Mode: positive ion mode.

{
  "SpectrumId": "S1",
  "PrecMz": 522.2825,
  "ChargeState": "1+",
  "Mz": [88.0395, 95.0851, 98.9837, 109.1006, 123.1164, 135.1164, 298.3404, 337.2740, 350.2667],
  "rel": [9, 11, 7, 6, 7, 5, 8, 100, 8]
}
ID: The ion is C24H45NO9P+. Retention time: 17.6 min.

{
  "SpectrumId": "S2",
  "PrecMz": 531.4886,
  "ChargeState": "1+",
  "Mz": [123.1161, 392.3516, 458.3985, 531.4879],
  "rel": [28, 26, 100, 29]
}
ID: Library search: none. Ranked ion formulas (unconfirmed): C34H63N2O2+ 0.87. Top candidate: [M+H]+ of C34H62N2O2. Assuming C34H63N2O2+: fragment formulas: 458.3985 C30H52NO2+, 392.3516 C25H46NO2+, 123.1161 C9H15+. Retention time: 16.7 min.

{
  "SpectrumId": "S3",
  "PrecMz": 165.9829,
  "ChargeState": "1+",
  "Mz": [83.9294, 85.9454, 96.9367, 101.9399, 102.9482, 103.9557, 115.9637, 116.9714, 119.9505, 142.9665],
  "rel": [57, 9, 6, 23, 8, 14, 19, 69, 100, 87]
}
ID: Reads as inorganic or metal-containing ion. (p = 0.80). Retention time: 17.5 min.

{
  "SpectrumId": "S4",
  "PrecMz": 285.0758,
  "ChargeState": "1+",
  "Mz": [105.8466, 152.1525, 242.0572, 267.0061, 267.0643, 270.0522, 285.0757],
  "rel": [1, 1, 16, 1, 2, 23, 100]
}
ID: [M+H]+ of C16H12O5; a weak lead is Acacetin, COc1ccc(-c2cc(=O)c3c(O)cc(O)cc3o2)cc1 or something close to it. (p = 0.53). Retention time: 16.8 min.
Chance of each structure for C16H12O5 [M+H]+: Acacetin, COc1ccc(-c2cc(=O)c3c(O)cc(O)cc3o2)cc1: 21%; Genkwanin, COc1cc(O)c2c(=O)cc(-c3ccc(O)cc3)oc2c1: 8%; something else: 71%
Annotated peaks: 242.0572 C14H10O4+•; 267.0643 C16H11O4+; 270.0522 C15H10O5+•; 285.0757 precursor

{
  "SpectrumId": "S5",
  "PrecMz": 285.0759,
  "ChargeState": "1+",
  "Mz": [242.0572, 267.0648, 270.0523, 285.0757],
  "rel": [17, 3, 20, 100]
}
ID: [M+H]+ of C16H12O5; a weak lead is Acacetin, COc1ccc(-c2cc(=O)c3c(O)cc(O)cc3o2)cc1 or something close to it. (p = 0.54). Retention time: 17.0 min.
Chance of each structure for C16H12O5 [M+H]+: Acacetin, COc1ccc(-c2cc(=O)c3c(O)cc(O)cc3o2)cc1: 21%; Genkwanin, COc1cc(O)c2c(=O)cc(-c3ccc(O)cc3)oc2c1: 8%; something else: 71%
Annotated peaks: 242.0572 C14H10O4+•; 267.0648 C16H11O4+; 270.0523 C15H10O5+•; 285.0757 precursor

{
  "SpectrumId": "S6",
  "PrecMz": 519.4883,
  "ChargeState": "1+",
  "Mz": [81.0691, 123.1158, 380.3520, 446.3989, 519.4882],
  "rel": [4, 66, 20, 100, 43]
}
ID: Ion C33H63N2O2+, likely [M+H]+ of C33H62N2O2; structure open. (p = 0.78). Retention time: 16.8 min.
Chance of each structure for C33H62N2O2 [M+H]+: CCCCCCCCCCCCCCCCCCCCC1CC(=O)N(C2CC(C)(C)NC(C)(C)C2)C1=O (in silico): 19%; something else: 81%
Annotated peaks: 81.0691 C6H9+; 123.1158 C9H15+; 380.3520 C24H46NO2+; 446.3989 C29H52NO2+; 519.4882 precursor

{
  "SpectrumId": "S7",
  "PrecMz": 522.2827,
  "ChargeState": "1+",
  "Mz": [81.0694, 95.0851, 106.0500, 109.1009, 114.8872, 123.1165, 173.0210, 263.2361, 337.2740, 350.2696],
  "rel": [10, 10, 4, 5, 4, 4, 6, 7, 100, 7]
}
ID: The ion is C24H45NO9P+. Retention time: 17.5 min.

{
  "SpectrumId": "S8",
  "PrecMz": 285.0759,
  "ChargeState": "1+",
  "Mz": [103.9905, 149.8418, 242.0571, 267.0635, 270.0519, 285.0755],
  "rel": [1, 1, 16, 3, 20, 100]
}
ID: [M+H]+ of C16H12O5; a weak lead is Acacetin, COc1ccc(-c2cc(=O)c3c(O)cc(O)cc3o2)cc1 or something close to it. (p = 0.54). Retention time: 16.9 min.
Chance of each structure for C16H12O5 [M+H]+: Acacetin, COc1ccc(-c2cc(=O)c3c(O)cc(O)cc3o2)cc1: 21%; Genkwanin, COc1cc(O)c2c(=O)cc(-c3ccc(O)cc3)oc2c1: 8%; something else: 71%
Annotated peaks: 242.0571 C14H10O4+•; 267.0635 C16H11O4+; 270.0519 C15H10O5+•; 285.0755 precursor

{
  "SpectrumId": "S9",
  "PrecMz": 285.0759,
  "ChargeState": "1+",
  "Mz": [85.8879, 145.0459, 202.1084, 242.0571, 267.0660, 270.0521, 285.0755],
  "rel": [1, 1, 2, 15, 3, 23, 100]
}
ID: [M+H]+ of C16H12O5; a weak lead is Acacetin, COc1ccc(-c2cc(=O)c3c(O)cc(O)cc3o2)cc1 or something close to it. (p = 0.53). Retention time: 17.0 min.
Chance of each structure for C16H12O5 [M+H]+: Acacetin, COc1ccc(-c2cc(=O)c3c(O)cc(O)cc3o2)cc1: 21%; Genkwanin, COc1cc(O)c2c(=O)cc(-c3ccc(O)cc3)oc2c1: 8%; something else: 71%
Annotated peaks: 242.0571 C14H10O4+•; 270.0521 C15H10O5+•; 285.0755 precursor

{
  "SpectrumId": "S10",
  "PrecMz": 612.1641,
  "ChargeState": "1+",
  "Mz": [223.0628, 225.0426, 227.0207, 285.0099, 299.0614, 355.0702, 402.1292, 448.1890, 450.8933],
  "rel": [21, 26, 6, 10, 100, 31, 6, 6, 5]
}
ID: Reads as siloxane background ion. (p = 0.95). Retention time: 16.9 min.

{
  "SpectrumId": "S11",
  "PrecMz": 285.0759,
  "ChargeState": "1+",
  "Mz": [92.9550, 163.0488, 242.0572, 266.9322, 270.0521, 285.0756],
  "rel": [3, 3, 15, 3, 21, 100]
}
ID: Ion C16H13O5+, likely [M+H]+ of C16H12O5; structure open. (p = 0.87). Retention time: 17.5 min.
Chance of each structure for C16H13O5 [M]+: 2-(3-hydroxy-4-methoxyphenyl)chromenylium-5,7-diol, COc1ccc(-c2ccc3c(O)cc(O)cc3[o+]2)cc1O: 14%; something else: 86%
Annotated peaks: 242.0572 C14H10O4+•; 270.0521 C15H10O5+•; 285.0756 precursor

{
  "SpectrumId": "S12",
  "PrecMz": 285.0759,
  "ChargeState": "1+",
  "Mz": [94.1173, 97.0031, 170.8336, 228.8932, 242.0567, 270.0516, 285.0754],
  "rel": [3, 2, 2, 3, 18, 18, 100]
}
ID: [M+H]+ of C16H12O5; a weak lead is Acacetin, COc1ccc(-c2cc(=O)c3c(O)cc(O)cc3o2)cc1 or something close to it. (p = 0.53). Retention time: 17.4 min.
Chance of each structure for C16H12O5 [M+H]+: Acacetin, COc1ccc(-c2cc(=O)c3c(O)cc(O)cc3o2)cc1: 21%; Genkwanin, COc1cc(O)c2c(=O)cc(-c3ccc(O)cc3)oc2c1: 8%; something else: 71%
Annotated peaks: 242.0567 C14H10O4+•; 270.0516 C15H10O5+•; 285.0754 precursor

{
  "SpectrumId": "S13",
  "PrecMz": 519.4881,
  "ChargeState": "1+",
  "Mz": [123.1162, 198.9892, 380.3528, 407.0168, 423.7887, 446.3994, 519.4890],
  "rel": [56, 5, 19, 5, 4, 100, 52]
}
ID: Ion C33H63N2O2+, likely [M+H]+ of C33H62N2O2; structure open. Retention time: 17.0 min.

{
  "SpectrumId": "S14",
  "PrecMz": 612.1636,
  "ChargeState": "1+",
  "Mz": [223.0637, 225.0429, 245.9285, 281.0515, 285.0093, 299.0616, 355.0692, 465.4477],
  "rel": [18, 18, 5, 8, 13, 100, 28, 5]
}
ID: Reads as siloxane background ion. (p = 0.95). Retention time: 16.7 min.

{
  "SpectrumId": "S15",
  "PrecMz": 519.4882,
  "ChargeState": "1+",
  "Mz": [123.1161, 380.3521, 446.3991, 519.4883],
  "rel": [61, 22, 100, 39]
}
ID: Ion C33H63N2O2+, likely [M+H]+ of C33H62N2O2; structure open. Retention time: 16.9 min.

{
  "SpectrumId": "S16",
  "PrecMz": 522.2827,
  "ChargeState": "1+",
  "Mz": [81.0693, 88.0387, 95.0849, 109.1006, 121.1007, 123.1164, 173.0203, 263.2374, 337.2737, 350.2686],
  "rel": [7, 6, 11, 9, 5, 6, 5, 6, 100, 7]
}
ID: Ion C24H45NO9P+, likely [M+H]+ of C24H44NO9P; structure open. Likely class: Glycerophospholipids. (p = 1.00). Retention time: 17.4 min.
Annotated peaks: 81.0693 C6H9+; 88.0387 C3H6NO2+; 95.0849 C7H11+; 109.1006 C8H13+; 121.1007 C9H13+; 123.1164 C9H15+; 173.0203 C3H10O6P+; 350.2686 C21H36NO3+

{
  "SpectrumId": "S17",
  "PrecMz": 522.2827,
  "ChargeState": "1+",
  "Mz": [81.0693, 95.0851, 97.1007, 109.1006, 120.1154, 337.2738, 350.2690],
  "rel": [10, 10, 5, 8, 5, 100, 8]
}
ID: Ion C24H45NO9P+, likely [M+H]+ of C24H44NO9P; structure open. Likely class: Glycerophospholipids. (p = 0.97). Retention time: 17.5 min.
Annotated peaks: 81.0693 C6H9+; 95.0851 C7H11+; 97.1007 C7H13+; 109.1006 C8H13+

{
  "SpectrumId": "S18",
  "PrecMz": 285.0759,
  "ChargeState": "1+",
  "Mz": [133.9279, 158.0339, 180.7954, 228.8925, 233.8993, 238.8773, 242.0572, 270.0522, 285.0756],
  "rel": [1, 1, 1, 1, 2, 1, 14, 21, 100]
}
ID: [M+H]+ of C16H12O5; a weak lead is Acacetin, COc1ccc(-c2cc(=O)c3c(O)cc(O)cc3o2)cc1 or something close to it. (p = 0.54). Retention time: 17.2 min.
Chance of each structure for C16H12O5 [M+H]+: Acacetin, COc1ccc(-c2cc(=O)c3c(O)cc(O)cc3o2)cc1: 21%; Genkwanin, COc1cc(O)c2c(=O)cc(-c3ccc(O)cc3)oc2c1: 8%; something else: 71%
Annotated peaks: 242.0572 C14H10O4+•; 270.0522 C15H10O5+•; 285.0756 precursor

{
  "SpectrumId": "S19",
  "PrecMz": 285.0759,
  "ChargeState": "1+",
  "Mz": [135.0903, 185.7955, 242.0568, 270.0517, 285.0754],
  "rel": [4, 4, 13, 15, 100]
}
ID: Ion C16H13O5+, likely [M+H]+ of C16H12O5; structure open. (p = 0.83). Retention time: 17.8 min.
Chance of each structure: Genkwanin, COc1cc(O)c2c(=O)cc(-c3ccc(O)cc3)oc2c1 as [M+H]+: 30%; 2-(3-hydroxy-4-methoxyphenyl)chromenylium-5,7-diol, COc1ccc(-c2ccc3c(O)cc(O)cc3[o+]2)cc1O as [M]+: 6%; something else: 64%
Annotated peaks: 242.0568 C14H10O4+•; 270.0517 C15H10O5+•; 285.0754 precursor

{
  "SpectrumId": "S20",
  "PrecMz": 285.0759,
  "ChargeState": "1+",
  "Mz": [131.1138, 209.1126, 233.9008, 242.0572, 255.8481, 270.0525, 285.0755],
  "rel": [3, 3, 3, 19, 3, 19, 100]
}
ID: The ion is C16H13O5+. Retention time: 17.6 min.

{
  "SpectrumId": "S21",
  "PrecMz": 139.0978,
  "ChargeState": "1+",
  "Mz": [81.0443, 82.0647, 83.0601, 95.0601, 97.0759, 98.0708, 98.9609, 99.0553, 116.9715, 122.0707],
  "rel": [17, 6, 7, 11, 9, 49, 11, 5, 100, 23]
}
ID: The ion is C6H11N4+. Some main peaks are unassigned, so the spectrum may be mixed. Retention time: 16.8 min.

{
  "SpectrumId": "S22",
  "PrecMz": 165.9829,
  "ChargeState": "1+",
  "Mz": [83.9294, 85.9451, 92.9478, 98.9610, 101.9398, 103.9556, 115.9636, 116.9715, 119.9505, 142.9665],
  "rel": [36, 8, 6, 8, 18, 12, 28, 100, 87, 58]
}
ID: Reads as inorganic or metal-containing ion. (p = 0.80). Retention time: 17.4 min.

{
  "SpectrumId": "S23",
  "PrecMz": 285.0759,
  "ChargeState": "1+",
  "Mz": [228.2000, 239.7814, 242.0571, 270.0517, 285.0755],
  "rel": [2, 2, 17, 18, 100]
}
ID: [M+H]+ of C16H12O5; a weak lead is Genkwanin, COc1cc(O)c2c(=O)cc(-c3ccc(O)cc3)oc2c1 or something close to it. (p = 0.52). Retention time: 17.5 min.
Chance of each structure: Genkwanin, COc1cc(O)c2c(=O)cc(-c3ccc(O)cc3)oc2c1 as [M+H]+: 36%; 2-(3-hydroxy-4-methoxyphenyl)chromenylium-5,7-diol, COc1ccc(-c2ccc3c(O)cc(O)cc3[o+]2)cc1O as [M]+: 8%; Acacetin, COc1ccc(-c2cc(=O)c3c(O)cc(O)cc3o2)cc1 as [M+H]+: 8%; Obtusifolin, COc1c(O)c(C)cc2c1C(=O)c1c(O)cccc1C2=O as [M+H]+: 7%; something else: 41%
Annotated peaks: 242.0571 C14H10O4+•; 270.0517 C15H10O5+•; 285.0755 precursor

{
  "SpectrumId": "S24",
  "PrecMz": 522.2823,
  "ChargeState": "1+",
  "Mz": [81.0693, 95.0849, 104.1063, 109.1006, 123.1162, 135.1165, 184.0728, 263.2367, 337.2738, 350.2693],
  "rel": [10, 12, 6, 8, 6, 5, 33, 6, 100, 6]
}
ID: Ion C24H45NO9P+, likely [M+H]+ of C24H44NO9P; structure open. Likely class: Glycerophospholipids. (p = 0.97). Retention time: 17.2 min.
Annotated peaks: 81.0693 C6H9+; 95.0849 C7H11+; 104.1063 C5H14NO+; 109.1006 C8H13+; 123.1162 C9H15+; 135.1165 C10H15+; 184.0728 C5H15NO4P+; 263.2367 C18H31O+

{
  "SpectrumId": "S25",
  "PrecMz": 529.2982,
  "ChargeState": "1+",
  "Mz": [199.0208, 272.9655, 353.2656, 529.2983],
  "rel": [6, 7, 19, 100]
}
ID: Tentative composition C25H46NaO10+. Likely class: Organooxygen compounds. (p = 0.89). Retention time: 16.7 min.
Chance of each structure for C25H46O10 [M+Na]+: CC(C)CCCC(C)CCCC1(C)OC(C(C)O)C(C(C)OC2OC(C(=O)O)C(O)C(O)C2O)O1 (in silico): 10%; something else: 90%
Annotated peaks: 199.0208 C6H8NaO6+; 353.2656 C19H38NaO4+; 529.2983 precursor

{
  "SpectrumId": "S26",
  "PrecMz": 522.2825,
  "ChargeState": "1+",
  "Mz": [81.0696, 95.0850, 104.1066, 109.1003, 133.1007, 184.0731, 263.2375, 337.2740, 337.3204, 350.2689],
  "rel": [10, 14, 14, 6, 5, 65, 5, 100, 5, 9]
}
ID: The ion is C24H45NO9P+. Retention time: 17.1 min.

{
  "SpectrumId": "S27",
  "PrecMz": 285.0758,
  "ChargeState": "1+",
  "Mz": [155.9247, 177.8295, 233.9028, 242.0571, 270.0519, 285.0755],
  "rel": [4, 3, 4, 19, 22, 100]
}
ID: [M+H]+ of C16H12O5; a weak lead is Genkwanin, COc1cc(O)c2c(=O)cc(-c3ccc(O)cc3)oc2c1 or something close to it. (p = 0.52). Retention time: 17.7 min.
Chance of each structure: Genkwanin, COc1cc(O)c2c(=O)cc(-c3ccc(O)cc3)oc2c1 as [M+H]+: 30%; 2-(3-hydroxy-4-methoxyphenyl)chromenylium-5,7-diol, COc1ccc(-c2ccc3c(O)cc(O)cc3[o+]2)cc1O as [M]+: 7%; Acacetin, COc1ccc(-c2cc(=O)c3c(O)cc(O)cc3o2)cc1 as [M+H]+: 6%; something else: 57%
Annotated peaks: 242.0571 C14H10O4+•; 270.0519 C15H10O5+•; 285.0755 precursor

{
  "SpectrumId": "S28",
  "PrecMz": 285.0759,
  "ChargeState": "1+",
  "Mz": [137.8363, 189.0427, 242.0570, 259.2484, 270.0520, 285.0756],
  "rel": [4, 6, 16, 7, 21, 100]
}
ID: Ion C16H13O5+, likely [M+H]+ of C16H12O5; structure open. (p = 0.78). Retention time: 17.8 min.
Chance of each structure: 2-(3-hydroxy-4-methoxyphenyl)chromenylium-5,7-diol, COc1ccc(-c2ccc3c(O)cc(O)cc3[o+]2)cc1O as [M]+: 14%; Genkwanin, COc1cc(O)c2c(=O)cc(-c3ccc(O)cc3)oc2c1 as [M+H]+: 8%; Acacetin, COc1ccc(-c2cc(=O)c3c(O)cc(O)cc3o2)cc1 as [M+H]+: 3%; something else: 75%
Annotated peaks: 242.0570 C14H10O4+•; 270.0520 C15H10O5+•; 285.0756 precursor

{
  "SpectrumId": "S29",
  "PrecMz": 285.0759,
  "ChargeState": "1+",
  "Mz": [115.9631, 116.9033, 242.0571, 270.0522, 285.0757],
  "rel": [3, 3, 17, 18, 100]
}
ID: Ion C16H13O5+, likely [M+H]+ of C16H12O5; structure open. (p = 0.88). Retention time: 17.6 min.
Chance of each structure: 2-(3-hydroxy-4-methoxyphenyl)chromenylium-5,7-diol, COc1ccc(-c2ccc3c(O)cc(O)cc3[o+]2)cc1O as [M]+: 14%; Obtusifolin, COc1c(O)c(C)cc2c1C(=O)c1c(O)cccc1C2=O as [M+H]+: 8%; Genkwanin, COc1cc(O)c2c(=O)cc(-c3ccc(O)cc3)oc2c1 as [M+H]+: 7%; something else: 71%
Annotated peaks: 242.0571 C14H10O4+•; 270.0522 C15H10O5+•; 285.0757 precursor

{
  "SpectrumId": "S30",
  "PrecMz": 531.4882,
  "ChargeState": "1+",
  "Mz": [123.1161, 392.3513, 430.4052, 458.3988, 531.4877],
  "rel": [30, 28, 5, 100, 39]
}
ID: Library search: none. Ranked ion formulas (unconfirmed): C34H63N2O2+ 0.81. Top candidate: [M+H]+ of C34H62N2O2. Assuming C34H63N2O2+: peaks explained: 458.3988 C30H52NO2+, 392.3513 C25H46NO2+, 123.1161 C9H15+. Retention time: 16.8 min.

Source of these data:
Source: Sorghum bicolor
MS platform: Orbitrap Fusion
Strain: accession PI29
Method: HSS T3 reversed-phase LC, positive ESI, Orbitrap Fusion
Material: root
Study: Sorghum Root Metabolomics
MassIVE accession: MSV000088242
